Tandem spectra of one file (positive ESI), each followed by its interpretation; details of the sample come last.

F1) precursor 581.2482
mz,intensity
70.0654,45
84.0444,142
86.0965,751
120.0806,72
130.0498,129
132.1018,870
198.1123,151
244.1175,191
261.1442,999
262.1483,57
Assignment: Candidate ion formulas, none certain: C31H37N2O9+ (score 0.13, explains 94%). Low-mass fragments fit 132.1018 C6H14NO2+, 130.0498 C5H8NO3+, 120.0806 C8H10N+, 86.0965 C5H12N+, 84.0444 C4H6NO+. Often a marker: 86.0965 (leucine or isoleucine immonium); isomers are possible. Retention 1.1 min.

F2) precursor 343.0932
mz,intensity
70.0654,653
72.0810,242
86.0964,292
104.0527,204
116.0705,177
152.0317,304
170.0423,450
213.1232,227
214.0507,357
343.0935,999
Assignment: Likely formula C12H20N2O6S ([M+Na]+, ion C12H20N2NaO6S+). Another ion of the same compound would help confirm this. Retention 1.1 min.

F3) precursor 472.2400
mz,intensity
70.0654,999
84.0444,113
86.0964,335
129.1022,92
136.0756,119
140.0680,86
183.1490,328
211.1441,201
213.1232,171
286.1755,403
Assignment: Likely formula C20H33N5O8 ([M+H]+, ion C20H34N5O8+). A better scan would help confirm this. Retention 1.3 min.

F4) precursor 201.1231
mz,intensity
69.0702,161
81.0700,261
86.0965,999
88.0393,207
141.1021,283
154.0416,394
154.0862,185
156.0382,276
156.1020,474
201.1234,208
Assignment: Likely formula C9H16N2O3 ([M+H]+, ion C9H17N2O3+). Retention 1.3 min.

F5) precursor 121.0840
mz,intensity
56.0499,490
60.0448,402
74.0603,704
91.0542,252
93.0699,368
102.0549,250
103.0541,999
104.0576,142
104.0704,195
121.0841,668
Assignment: Best ion formula, uncertain: C8H10N+. What was isolated is the M+1 isotope of that ion. Retention 1.3 min.

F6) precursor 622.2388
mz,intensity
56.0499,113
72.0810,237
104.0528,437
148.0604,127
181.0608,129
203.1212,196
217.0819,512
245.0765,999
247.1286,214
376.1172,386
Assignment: Best ion formula, uncertain: C24H40N5O12S+. Retention 1.4 min.
Structure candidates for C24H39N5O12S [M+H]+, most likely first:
  CCC(C)C(NC(=O)C(CCSC)NC(=O)C(CC(=O)O)NC(=O)CCC(N)C(=O)O)C(=O)NC(CC(=O)O)C(=O)O (in silico): 0.05
  CSCCC(N)C(=O)NC(CCC(=O)O)C(=O)NC(CCC(=O)O)C(=O)NC(C(=O)NC(CC(=O)O)C(=O)O)C(C)C: 0.05
  CCC(C)C(NC(=O)C(CC(=O)O)NC(=O)C(CCSC)NC(=O)C(CCC(=O)O)NC(=O)C(N)CC(=O)O)C(=O)O (in silico): 0.03
  other: 0.87

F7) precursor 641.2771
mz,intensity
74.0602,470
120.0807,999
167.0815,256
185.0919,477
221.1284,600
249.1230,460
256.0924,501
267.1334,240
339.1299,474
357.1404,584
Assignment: Best ion formula, uncertain: C27H41N6O12+. Retention 1.6 min.

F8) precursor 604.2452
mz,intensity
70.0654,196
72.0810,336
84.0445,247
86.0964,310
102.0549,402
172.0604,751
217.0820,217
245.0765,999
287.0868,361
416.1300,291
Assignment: Best ion formula, uncertain: C24H38N5O13+. Retention 1.6 min.
Structure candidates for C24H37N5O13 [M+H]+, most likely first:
  CC(=O)NC(CC(C)C)C(=O)NC(CC(=O)O)C(=O)NC(CCC(=O)O)C(=O)NC(CO)C(=O)NC(C=O)CC(=O)O: 0.13
  CCC(C)C(NC(=O)C(CC(=O)O)NC(=O)CCC(N)C(=O)O)C(=O)NC(CC(=O)O)C(=O)N1CC(O)CC1C(=O)O (in silico): 0.06
  CC(=O)NC(CC(C)C)C(=O)NC(CC(=O)O)C(=O)NC(CCC(=O)O)C(=O)NC(CO)C(=O)NC(CC=O)C(=O)O: 0.05
  other: 0.76

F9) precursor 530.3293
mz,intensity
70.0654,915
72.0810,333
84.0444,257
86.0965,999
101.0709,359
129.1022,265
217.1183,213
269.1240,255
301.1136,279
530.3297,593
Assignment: Low-mass fragments fit 129.1022 C6H13N2O+, 101.0709 C4H9N2O+, 86.0965 C5H12N+, 84.0444 C4H6NO+, 72.0810 C4H10N+, 70.0654 C4H8N+. Often a marker: 86.0965 (leucine or isoleucine immonium), 84.0444 (glutamate or glutamine fragment), 70.0654 (proline immonium); isomers are possible. Retention 1.7 min.

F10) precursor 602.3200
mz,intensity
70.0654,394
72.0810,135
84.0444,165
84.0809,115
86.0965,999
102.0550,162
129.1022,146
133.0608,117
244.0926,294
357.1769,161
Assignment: Low-mass fragments fit 129.1022 C6H13N2O+, 102.0550 C4H8NO2+, 86.0965 C5H12N+, 84.0809 C5H10N+, 84.0444 C4H6NO+, 72.0810 C4H10N+, 70.0654 C4H8N+. Often a marker: 86.0965 (leucine or isoleucine immonium), 84.0444 (glutamate or glutamine fragment), 70.0654 (proline immonium); isomers are possible. Retention 1.8 min.

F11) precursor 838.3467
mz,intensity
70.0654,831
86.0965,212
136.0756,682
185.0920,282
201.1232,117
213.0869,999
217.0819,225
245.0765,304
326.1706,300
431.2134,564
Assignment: Low-mass fragments fit 136.0756 C8H10NO+, 86.0965 C5H12N+, 70.0654 C4H8N+. Often a marker: 136.0756 (tyrosine immonium), 86.0965 (leucine or isoleucine immonium), 70.0654 (proline immonium); isomers are possible. Retention 1.9 min.

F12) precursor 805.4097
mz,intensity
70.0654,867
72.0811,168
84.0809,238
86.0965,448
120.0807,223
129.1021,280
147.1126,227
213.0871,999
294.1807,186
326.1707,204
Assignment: Low-mass fragments fit 147.1126 C6H15N2O2+, 120.0807 C8H10N+, 86.0965 C5H12N+, 84.0809 C5H10N+, 72.0811 C4H10N+, 70.0654 C4H8N+. Often a marker: 120.0807 (phenylalanine immonium), 84.0809 (lysine or pipecolate immonium), 70.0654 (proline immonium); isomers are possible. Retention 1.9 min.

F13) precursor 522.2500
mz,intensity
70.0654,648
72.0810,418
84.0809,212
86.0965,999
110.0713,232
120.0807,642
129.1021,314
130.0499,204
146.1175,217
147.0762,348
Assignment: Low-mass fragments fit 147.0762 C5H11N2O3+, 146.1175 C7H16NO2+, 130.0499 C5H8NO3+, 120.0807 C8H10N+, 86.0965 C5H12N+, 84.0809 C5H10N+, 72.0810 C4H10N+, 70.0654 C4H8N+. Often a marker: 120.0807 (phenylalanine immonium), 84.0809 (lysine or pipecolate immonium), 70.0654 (proline immonium); isomers are possible. Retention 2.0 min.

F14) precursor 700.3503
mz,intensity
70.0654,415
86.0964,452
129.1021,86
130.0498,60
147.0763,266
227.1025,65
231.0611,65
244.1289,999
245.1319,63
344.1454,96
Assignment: Best ion formula, uncertain: C30H50N7O12+. Retention 2.0 min.

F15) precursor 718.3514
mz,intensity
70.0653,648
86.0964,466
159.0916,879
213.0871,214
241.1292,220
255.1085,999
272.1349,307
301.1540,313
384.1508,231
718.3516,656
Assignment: Best ion formula, uncertain: C32H48N9O10+. Retention 2.1 min.

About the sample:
Source given for the study: environmental samples
Instrument: Q Exactive
Preparation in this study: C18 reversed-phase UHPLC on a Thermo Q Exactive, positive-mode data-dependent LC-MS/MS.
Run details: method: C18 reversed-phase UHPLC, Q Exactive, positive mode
Data set: EMP 500 Metabolomics
Keywords: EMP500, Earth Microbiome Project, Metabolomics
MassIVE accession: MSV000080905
